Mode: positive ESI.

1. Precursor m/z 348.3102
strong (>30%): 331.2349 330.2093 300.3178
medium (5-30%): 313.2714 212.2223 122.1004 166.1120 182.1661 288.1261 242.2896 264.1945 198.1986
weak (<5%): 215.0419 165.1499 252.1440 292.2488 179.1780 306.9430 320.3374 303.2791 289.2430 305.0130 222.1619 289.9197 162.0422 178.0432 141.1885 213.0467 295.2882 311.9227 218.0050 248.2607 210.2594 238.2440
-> Best ion formula, uncertain: C19H42NO4+. Retention time: 340 s.

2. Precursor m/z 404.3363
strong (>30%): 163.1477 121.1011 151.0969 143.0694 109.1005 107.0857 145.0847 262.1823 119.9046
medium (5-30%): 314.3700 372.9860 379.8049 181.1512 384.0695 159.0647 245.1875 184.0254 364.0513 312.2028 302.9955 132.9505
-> Best ion formula, uncertain: C22H46NO5+. Estimated probability 0.56. Retention time: 348 s.
Candidates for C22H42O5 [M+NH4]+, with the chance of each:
- 10% 3-(10-hydroxydecanoyloxy)dodecanoic acid, CCCCCCCCCC(CC(=O)O)OC(=O)CCCCCCCCCO
- 3% 2-(2-hydroxyethoxy)ethyl (Z,12R)-12-hydroxyoctadec-9-enoate, CCCCCCC(O)CC=CCCCCCCCC(=O)OCCOCCO
- 87% not listed
Peak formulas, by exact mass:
- m/z 107.0857 C8H11+
- m/z 109.1005 C8H13+
- m/z 121.1011 C9H13+
- m/z 143.0694 C7H11O3+
- m/z 151.0969 C6H15O4+
- m/z 159.0647 C7H11O4+
- m/z 163.1477 C12H19+

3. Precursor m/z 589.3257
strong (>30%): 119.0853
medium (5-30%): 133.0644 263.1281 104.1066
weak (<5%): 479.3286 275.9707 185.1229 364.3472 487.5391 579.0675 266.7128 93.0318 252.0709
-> By mass alone: 119.0853 C9H11+, 104.1066 C5H14NO+. Retention time: 449 s.

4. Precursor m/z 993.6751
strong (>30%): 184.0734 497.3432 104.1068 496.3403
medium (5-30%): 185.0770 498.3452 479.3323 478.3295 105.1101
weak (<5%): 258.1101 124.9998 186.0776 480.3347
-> Best ion formula, uncertain: C48H101N2O14P2+. What was isolated is the M+2 isotope of that ion. Estimated probability 0.67. Retention time: 450 s.

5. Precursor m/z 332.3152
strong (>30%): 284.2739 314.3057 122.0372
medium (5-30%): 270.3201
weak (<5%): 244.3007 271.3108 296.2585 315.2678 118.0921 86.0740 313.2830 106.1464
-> Composition C19H42NO3+; not identified further. Retention time: 455 s.

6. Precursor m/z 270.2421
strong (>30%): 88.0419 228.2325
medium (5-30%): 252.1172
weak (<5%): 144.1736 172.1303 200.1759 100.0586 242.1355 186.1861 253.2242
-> Best ion formula, uncertain: C16H32NO2+. Retention time: 458 s.

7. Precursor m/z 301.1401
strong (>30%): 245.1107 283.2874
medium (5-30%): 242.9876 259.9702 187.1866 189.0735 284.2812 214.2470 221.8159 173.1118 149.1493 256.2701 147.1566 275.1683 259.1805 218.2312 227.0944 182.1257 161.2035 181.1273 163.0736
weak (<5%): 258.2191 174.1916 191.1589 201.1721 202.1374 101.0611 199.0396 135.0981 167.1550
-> Best ion formula, uncertain: C16H22NaO4+. Retention time: 999 s.

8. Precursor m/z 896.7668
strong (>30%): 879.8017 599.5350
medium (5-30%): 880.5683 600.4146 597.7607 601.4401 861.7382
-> Composition C57H102NO6+; not identified further. A better scan would help confirm this. Much of the strong signal is not assigned to this ion. Retention time: 1599 s.

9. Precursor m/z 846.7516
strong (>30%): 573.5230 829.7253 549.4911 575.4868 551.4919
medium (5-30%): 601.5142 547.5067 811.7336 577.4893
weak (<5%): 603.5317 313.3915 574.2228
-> Best ion formula, uncertain: C53H100NO6+. Estimated probability 0.64. Retention time: 1631 s.
Peak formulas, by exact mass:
- m/z 547.5067 C36H67O3+
- m/z 573.5230 C38H69O3+
- m/z 603.5317 C39H71O4+
- m/z 829.7253 C53H97O6+ loss of NH3

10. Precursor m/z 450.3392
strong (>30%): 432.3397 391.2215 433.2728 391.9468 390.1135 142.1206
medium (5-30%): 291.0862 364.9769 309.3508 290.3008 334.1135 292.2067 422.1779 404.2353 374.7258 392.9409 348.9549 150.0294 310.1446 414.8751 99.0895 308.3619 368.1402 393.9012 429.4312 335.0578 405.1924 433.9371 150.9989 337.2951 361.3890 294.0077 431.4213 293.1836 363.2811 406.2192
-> Best ion formula, uncertain: C26H45N2O4+. What was isolated is the M+1 isotope of that ion. Retention time: 1849 s.

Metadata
Organism: Homo sapiens
Study design: Plasma lipidomics of two patient cohorts sampled before and one hour after an intervention: exercise treadmill testing or a planned myocardial infarction. Each patient serves as their own control.
This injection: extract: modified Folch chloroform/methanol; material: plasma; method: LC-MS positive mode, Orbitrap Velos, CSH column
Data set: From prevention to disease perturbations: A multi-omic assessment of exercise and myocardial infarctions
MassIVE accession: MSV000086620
